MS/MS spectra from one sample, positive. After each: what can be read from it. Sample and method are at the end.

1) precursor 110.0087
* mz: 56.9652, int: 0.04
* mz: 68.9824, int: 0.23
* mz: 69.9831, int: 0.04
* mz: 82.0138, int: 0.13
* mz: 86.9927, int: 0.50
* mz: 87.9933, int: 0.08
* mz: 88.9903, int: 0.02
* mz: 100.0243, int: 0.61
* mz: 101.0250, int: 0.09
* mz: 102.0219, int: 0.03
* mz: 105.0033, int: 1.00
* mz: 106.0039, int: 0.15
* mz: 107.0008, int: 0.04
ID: Probably not a sample metabolite as such: magnesium adduct ion, MgC3H4NO2+. RT = 21 s

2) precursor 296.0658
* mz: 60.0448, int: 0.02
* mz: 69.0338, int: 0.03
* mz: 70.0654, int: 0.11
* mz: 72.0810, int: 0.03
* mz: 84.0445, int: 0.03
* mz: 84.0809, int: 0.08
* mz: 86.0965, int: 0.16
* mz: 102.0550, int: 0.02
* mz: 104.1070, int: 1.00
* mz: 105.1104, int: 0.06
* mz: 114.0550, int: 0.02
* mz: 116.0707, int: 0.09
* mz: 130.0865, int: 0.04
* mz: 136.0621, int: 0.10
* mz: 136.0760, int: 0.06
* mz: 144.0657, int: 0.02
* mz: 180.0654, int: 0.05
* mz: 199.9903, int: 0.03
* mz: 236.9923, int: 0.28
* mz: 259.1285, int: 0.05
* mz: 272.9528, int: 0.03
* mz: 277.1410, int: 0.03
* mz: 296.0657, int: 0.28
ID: Likely Glycero-3-phosphocholine, C[N+](C)(C)CCOP(=O)([O-])OCC(O)CO (C8H20NO6P, [M+K]+). RT = 21 s.
Structure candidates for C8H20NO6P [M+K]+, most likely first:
Glycero-3-phosphocholine, C[N+](C)(C)CCOP(=O)([O-])OCC(O)CO (90%)
none of these (10%)

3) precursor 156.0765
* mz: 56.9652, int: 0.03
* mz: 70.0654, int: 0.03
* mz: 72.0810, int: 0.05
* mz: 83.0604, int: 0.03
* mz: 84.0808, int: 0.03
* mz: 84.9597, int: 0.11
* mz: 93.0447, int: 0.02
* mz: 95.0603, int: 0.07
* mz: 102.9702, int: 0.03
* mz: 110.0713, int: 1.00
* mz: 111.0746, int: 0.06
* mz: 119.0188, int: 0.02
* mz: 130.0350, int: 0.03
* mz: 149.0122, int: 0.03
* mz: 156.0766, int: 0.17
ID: Likely histidine, NC(Cc1c[nH]cn1)C(=O)O (C6H9N3O2, [M+H]+). Class: Carboxylic acids and derivatives. RT = 21 s.
Structure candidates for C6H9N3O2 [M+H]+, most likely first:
histidine, NC(Cc1c[nH]cn1)C(=O)O (81%)
none of these (19%)

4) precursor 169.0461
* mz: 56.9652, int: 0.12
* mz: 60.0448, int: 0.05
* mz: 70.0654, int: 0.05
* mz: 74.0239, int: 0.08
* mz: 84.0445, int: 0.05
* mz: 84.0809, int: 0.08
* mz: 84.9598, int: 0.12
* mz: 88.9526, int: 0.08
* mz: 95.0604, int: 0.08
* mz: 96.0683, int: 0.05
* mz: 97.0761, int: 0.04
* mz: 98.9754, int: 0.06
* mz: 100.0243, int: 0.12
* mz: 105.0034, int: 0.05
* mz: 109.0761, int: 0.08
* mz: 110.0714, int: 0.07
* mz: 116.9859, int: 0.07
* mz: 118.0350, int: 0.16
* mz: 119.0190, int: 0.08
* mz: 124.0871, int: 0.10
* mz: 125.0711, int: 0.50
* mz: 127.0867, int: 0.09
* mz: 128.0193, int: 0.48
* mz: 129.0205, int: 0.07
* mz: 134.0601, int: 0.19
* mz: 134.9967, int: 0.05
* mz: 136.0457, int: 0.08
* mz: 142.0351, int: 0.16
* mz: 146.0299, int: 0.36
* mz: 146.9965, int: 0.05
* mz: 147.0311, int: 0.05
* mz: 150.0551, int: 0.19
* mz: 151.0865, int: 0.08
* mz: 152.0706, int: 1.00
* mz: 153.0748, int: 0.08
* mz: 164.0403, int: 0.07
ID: Tentative composition C6H10NaO4+. This spectrum alone may not be enough to confirm it. Some main peaks are unassigned, so the spectrum may be mixed. RT = 22 s

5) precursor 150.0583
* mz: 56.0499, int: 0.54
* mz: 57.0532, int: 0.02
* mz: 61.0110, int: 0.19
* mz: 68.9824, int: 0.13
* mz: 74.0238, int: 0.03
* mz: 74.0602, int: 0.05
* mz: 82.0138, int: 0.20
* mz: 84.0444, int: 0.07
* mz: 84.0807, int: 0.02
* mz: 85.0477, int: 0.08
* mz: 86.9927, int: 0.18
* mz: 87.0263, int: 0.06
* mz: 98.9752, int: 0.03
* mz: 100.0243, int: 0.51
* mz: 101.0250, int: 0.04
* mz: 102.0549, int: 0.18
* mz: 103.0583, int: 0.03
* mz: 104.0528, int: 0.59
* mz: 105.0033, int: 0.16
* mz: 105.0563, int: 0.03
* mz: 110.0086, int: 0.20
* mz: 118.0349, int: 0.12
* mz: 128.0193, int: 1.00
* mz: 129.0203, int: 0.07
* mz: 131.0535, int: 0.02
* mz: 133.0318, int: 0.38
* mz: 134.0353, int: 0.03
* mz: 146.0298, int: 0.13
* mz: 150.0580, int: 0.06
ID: The ion is C5H12NO2S+. Some main peaks are unassigned, so the spectrum may be mixed. RT = 23 s

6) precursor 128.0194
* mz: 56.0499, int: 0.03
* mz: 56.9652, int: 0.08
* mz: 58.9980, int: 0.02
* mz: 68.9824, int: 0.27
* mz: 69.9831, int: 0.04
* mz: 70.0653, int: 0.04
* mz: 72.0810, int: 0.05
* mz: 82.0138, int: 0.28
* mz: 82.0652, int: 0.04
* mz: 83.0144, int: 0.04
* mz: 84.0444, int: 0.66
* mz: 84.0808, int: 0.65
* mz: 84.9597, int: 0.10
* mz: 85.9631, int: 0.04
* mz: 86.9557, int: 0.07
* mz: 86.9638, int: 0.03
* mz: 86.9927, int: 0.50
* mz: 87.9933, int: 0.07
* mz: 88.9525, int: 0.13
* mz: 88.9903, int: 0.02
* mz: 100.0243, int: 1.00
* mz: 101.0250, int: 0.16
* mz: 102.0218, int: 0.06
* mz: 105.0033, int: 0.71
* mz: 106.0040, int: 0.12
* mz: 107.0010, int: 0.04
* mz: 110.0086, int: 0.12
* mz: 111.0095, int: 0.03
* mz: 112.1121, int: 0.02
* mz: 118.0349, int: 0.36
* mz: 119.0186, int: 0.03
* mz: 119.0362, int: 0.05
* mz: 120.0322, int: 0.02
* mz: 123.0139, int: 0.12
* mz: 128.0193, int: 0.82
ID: Probably not a sample metabolite as such: magnesium adduct ion, MgC3H6NO3+. RT = 23 s

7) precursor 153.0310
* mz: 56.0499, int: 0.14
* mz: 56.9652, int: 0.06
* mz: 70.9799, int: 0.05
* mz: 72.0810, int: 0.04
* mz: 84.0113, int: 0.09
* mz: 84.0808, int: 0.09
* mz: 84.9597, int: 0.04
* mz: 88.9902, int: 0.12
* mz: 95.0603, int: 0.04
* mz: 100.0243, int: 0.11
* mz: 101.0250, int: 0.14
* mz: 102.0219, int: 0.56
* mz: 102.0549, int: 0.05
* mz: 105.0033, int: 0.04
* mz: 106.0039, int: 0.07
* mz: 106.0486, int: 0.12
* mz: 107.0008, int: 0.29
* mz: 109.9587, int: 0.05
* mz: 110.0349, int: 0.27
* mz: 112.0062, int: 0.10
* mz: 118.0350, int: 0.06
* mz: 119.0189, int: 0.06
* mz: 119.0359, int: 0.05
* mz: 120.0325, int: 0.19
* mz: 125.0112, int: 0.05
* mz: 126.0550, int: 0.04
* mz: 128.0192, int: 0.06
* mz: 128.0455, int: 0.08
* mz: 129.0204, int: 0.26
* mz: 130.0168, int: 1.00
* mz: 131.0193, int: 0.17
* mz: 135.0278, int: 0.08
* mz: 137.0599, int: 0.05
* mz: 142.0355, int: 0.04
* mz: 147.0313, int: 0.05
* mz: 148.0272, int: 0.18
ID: No annotation. RT = 23 s

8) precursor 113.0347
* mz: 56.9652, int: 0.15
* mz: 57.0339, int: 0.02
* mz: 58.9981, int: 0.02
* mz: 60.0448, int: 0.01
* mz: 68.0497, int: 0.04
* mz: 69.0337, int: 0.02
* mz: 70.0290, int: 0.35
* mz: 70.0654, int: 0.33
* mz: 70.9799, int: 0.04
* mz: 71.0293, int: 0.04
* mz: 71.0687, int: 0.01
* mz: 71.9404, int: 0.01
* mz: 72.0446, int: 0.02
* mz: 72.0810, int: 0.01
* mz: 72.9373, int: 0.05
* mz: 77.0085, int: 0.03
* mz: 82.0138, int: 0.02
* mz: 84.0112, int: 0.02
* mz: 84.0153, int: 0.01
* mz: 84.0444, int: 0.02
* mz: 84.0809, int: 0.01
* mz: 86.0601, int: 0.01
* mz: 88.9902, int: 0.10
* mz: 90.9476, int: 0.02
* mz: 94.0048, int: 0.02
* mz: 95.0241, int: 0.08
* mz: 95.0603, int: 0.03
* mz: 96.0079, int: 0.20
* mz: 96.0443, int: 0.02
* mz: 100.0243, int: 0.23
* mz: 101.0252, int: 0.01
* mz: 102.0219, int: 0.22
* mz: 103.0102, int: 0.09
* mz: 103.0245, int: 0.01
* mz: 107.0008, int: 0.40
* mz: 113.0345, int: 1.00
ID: Main product ions: 96.0079 C4H2NO2+, 70.0290 C3H4NO+. The ion is C4H5N2O2+. RT = 23 s

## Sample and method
Species: Mus musculus
Acquired on: Q-Exactive
Preparation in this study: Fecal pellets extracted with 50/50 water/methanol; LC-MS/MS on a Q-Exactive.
Genotype: LDLR knockout
Setting: On counter
Dose: 8 weeks
Extract: 50/50 water/methanol
Cage: 4
Medium: high-fat diet
Time: collection 16
Treatment: room air control
Material: feces
Latitude and longitude as deposited: 32.84 N, 117.26 W
Project: Mouse Fecal Metabolites
